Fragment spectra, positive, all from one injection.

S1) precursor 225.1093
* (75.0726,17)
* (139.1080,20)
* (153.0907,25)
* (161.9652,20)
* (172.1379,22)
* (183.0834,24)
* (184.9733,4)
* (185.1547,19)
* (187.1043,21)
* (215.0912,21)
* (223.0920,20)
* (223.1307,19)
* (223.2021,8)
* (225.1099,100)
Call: Tentative composition C10H18NaO4+. Another ion of the same compound would help confirm this. Observed at 4.1 min.

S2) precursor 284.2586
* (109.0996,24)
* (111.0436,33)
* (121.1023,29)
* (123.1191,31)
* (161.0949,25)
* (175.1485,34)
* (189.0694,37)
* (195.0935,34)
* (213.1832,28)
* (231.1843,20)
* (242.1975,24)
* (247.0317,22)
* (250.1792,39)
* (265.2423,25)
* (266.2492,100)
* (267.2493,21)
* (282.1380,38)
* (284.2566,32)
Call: Tentative composition C17H34NO2+. Observed at 4.7 min.

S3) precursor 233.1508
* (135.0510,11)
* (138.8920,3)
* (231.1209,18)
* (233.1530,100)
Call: Tentative composition C13H22NaO2+. Another ion of the same compound would help confirm this. Observed at 4.4 min.

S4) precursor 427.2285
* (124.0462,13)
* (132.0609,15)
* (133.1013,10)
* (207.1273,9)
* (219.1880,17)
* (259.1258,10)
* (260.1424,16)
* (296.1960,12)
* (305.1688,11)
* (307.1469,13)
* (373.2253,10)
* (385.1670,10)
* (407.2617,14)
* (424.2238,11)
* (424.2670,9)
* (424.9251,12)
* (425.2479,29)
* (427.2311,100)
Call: Tentative composition C21H34F2NaO5+. Another ion of the same compound would help confirm this. Observed at 4.3 min.

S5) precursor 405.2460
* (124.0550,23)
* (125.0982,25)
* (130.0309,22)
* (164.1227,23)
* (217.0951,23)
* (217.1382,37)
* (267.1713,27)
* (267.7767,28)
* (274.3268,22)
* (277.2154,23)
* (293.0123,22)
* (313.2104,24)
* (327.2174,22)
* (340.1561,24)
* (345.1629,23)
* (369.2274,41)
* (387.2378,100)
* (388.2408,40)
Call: Tentative composition C21H35F2O5+. This scan alone may not settle the call. Some main peaks are unassigned, so the spectrum may be mixed. Observed at 4.3 min.

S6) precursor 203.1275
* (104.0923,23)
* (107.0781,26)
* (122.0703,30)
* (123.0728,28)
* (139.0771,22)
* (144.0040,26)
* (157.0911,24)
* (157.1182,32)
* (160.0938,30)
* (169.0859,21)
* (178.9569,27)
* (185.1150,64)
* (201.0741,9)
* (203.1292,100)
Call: Tentative composition C10H19O4+. This scan alone may not settle the call. Observed at 4.1 min.

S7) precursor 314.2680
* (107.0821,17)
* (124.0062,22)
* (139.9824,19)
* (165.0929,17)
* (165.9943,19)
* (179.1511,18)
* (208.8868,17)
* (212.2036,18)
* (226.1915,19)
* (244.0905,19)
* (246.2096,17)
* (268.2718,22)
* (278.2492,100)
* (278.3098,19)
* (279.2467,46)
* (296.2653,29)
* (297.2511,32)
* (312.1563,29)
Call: Tentative composition C18H36NO3+. Some main peaks are unassigned, so the spectrum may be mixed. Observed at 4.6 min.

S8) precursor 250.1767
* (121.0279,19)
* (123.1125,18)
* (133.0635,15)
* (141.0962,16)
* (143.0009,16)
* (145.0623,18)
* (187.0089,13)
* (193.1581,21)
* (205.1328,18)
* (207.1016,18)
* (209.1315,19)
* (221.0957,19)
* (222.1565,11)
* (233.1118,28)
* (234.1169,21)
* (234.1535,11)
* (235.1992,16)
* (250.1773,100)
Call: Tentative composition C13H25NNaO2+. Another ion of the same compound would help confirm this. Some main peaks are unassigned, so the spectrum may be mixed. Observed at 4.5 min.

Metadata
Species: Homo sapiens
MS platform: maXis
Preparation in this study: Skin swabs extracted in 50% ethanol, analysed by LC-MS/MS on a Bruker maXis qTOF.
Time: day 5
Material: facial skin swab
Data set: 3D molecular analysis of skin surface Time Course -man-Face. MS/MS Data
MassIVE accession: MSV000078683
